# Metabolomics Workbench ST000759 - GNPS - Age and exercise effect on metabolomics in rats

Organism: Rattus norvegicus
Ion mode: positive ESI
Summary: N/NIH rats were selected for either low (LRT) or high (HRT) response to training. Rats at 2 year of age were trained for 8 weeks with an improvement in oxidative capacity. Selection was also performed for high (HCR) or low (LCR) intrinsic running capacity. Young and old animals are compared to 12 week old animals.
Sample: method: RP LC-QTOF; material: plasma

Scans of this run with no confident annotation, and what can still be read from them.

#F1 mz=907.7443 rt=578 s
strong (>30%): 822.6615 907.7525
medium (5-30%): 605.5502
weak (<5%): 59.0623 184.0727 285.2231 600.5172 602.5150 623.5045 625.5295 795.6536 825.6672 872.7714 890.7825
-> Tentative composition C57H99N2O6+. This ion alone may not settle the call.
Peaks: 907.7525 precursor; 822.6615 C52H88NO6+ (C5H11N lost)

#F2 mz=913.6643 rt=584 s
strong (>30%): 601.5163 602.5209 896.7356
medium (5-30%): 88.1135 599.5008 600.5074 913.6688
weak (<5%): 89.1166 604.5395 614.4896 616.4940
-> Tentative composition C57H94KO6+.
Peaks: 913.6688 precursor; 602.5209 C41H71K+•; 601.5163 C41H70K+; 600.5074 C41H69K+•; 599.5008 C41H68K+

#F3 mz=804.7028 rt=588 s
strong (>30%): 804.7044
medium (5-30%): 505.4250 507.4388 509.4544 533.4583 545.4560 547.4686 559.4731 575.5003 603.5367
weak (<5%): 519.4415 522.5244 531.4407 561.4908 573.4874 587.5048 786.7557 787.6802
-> The ion is C50H94NO6+. Likely class: Glycerolipids.
Peaks: 804.7044 precursor; 787.6802 C50H91O6+ (NH3 lost); 603.5367 C39H71O4+; 587.5048 C38H67O4+; 573.4874 C37H65O4+; 561.4908 C36H65O4+; 559.4731 C36H63O4+; 545.4560 C35H61O4+; 533.4583 C34H61O4+; 531.4407 C34H59O4+; 522.5244 C34H68NO2+; 519.4415 C33H59O4+; 505.4250 C32H57O4+

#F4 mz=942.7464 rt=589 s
strong (>30%): 942.7499
medium (5-30%): 597.4836 623.5002
weak (<5%): 267.2138 311.2540 313.2686 339.2903 385.2686 595.4688 603.5309 621.4818 645.4805 647.5011 649.5214 669.4804 671.5157 907.7653 925.7236
-> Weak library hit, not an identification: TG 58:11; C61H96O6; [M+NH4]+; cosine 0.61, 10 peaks. No confident formula. Neutral losses: NH3 to 925.7236.

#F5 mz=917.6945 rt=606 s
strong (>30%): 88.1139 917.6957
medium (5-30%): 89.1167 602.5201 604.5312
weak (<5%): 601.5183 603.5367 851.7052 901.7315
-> The ion is C57H98KO6+. This ion alone may not settle the call.

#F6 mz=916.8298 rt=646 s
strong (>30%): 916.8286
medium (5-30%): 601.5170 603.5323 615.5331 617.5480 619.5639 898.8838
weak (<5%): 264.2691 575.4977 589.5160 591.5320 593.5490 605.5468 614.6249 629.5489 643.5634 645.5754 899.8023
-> Tentative composition C56H111NNaO6+. This ion alone may not settle the call.
Peaks: 916.8286 precursor; 899.8023 C56H108NaO6+ (NH3 lost); 643.5634 C40H76NaO4+; 629.5489 C39H74NaO4+; 617.5480 C38H74NaO4+; 615.5331 C38H72NaO4+; 605.5468 C37H74NaO4+; 603.5323 C37H72NaO4+; 601.5170 C37H70NaO4+; 591.5320 C36H72NaO4+; 589.5160 C36H70NaO4+; 264.2691 C18H34N+

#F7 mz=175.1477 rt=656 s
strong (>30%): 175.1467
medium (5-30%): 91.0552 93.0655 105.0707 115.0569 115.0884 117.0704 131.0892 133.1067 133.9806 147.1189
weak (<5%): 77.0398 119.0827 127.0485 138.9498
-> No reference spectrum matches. No confident formula. Fragments with one fitting formula: 117.0704 C9H9+, 105.0707 C8H9+, 91.0552 C7H7+, 77.0398 C6H5+. Commonly read as 91.0552 (benzyl or tropylium), though other structures fit.

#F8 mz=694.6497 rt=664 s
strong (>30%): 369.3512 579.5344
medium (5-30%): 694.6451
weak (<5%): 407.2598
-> The ion is C47H84NO2+. This scan alone may not settle the call.

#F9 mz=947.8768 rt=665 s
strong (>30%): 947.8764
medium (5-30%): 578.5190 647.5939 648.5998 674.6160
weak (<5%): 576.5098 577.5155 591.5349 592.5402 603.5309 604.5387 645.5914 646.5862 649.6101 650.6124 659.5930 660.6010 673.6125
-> Tentative composition C60H116NO6+. The selected precursor is its M+1 isotope peak.

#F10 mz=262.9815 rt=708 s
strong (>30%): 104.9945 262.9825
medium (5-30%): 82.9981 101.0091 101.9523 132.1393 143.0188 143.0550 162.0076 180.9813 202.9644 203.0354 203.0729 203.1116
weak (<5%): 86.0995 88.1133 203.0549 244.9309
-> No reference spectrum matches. No confident formula.

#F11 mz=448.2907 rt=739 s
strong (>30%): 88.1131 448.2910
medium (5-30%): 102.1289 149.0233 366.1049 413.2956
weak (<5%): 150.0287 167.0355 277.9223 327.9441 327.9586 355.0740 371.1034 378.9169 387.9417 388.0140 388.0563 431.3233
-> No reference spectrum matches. Tentative formulas, best first: C22H42NO8+ (score 0.10, explains 35%). Fragments with one fitting formula: 102.1289 C6H16N+, 88.1131 C5H14N+.

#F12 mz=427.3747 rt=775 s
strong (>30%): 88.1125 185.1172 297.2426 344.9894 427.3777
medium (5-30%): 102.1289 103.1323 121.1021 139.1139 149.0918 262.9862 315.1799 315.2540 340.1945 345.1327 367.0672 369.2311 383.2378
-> Tentative composition C26H51O4+. This scan alone may not settle the call.

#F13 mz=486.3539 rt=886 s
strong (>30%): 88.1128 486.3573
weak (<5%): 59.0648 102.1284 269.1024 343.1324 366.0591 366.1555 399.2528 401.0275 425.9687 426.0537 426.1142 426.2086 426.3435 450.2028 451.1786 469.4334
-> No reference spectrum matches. No confident formula. Fragments with one fitting formula: 102.1284 C6H16N+, 88.1128 C5H14N+.

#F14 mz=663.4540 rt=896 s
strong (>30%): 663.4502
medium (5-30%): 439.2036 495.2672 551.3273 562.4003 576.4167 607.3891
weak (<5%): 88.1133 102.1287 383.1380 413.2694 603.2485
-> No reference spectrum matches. No confident formula. Fragments with one fitting formula: 102.1287 C6H16N+, 88.1133 C5H14N+.

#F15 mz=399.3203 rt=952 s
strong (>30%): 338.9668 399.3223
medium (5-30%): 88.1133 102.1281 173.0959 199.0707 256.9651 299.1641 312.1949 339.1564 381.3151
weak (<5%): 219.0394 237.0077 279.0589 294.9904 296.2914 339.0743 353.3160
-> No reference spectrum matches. No confident formula. Fragments with one fitting formula: 102.1281 C6H16N+, 88.1133 C5H14N+.

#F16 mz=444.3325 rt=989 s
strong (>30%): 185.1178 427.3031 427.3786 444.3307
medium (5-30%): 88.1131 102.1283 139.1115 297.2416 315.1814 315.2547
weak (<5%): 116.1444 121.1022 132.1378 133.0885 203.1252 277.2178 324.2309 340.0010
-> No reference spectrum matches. No confident formula. Fragments with one fitting formula: 121.1022 C9H13+, 102.1283 C6H16N+, 88.1131 C5H14N+.

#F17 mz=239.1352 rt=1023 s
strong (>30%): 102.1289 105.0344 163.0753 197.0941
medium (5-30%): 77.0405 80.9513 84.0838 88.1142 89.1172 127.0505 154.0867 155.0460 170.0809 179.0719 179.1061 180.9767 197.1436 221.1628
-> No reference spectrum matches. No confident formula.

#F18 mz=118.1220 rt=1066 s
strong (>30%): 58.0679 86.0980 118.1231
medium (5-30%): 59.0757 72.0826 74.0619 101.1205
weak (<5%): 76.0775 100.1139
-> Tentative composition C6H16NO+. This ion alone may not settle the call.

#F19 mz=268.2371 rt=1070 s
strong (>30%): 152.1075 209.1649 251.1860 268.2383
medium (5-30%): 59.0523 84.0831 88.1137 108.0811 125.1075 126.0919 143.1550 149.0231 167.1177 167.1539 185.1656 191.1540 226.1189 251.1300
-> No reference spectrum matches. No confident formula. Neutral losses: C3H9N to 209.1649. Fragments with one fitting formula: 143.1550 C8H19N2+, 125.1075 C7H13N2+, 108.0811 C7H10N+.

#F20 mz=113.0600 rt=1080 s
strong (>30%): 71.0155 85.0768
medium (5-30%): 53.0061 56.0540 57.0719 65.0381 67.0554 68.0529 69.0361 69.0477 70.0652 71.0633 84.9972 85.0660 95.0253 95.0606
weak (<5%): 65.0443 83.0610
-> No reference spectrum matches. No confident formula. Neutral losses: CH2O2 to 67.0554. Fragments with one fitting formula: 85.0660 C5H9O+, 67.0554 C5H7+, 65.0381 C5H5+.

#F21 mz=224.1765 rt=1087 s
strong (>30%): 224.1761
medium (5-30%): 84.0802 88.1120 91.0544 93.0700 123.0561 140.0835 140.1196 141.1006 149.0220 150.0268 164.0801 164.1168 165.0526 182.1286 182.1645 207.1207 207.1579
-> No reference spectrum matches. No confident formula. Fragments with one fitting formula: 93.0700 C7H9+, 91.0544 C7H7+, 88.1120 C5H14N+, 84.0802 C5H10N+. Commonly read as 91.0544 (benzyl or tropylium), 84.0802 (lysine or pipecolate immonium), though other structures fit.

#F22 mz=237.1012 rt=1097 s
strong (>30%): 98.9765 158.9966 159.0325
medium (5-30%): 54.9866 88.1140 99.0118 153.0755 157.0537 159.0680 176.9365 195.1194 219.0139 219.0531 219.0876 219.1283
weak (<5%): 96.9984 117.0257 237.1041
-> Reads as metal adduct ion.

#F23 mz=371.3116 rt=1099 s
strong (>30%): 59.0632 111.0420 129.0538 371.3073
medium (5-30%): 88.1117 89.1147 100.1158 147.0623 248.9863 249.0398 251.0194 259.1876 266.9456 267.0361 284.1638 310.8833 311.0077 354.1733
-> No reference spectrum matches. No confident formula. Fragments with one fitting formula: 88.1117 C5H14N+.

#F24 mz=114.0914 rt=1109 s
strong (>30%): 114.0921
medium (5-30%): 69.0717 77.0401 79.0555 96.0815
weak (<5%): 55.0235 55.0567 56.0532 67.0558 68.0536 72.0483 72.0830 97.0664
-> Tentative composition C6H12NO+. This spectrum alone may not be enough to confirm it.

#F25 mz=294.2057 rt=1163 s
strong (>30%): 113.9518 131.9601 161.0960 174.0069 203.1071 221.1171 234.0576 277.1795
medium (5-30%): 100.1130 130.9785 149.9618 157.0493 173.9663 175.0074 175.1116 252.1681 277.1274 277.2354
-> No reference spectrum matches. Tentative formulas, best first: C17H28NO3+ (score 0.52, explains 35%). If C17H28NO3+: assigned ions: 277.1795 C17H25O3+, 221.1171 C13H17O3+, 175.1116 C12H15O+, 161.0960 C11H13O+, 100.1130 C6H14N+. Neutral losses: NH3 to 277.1795.
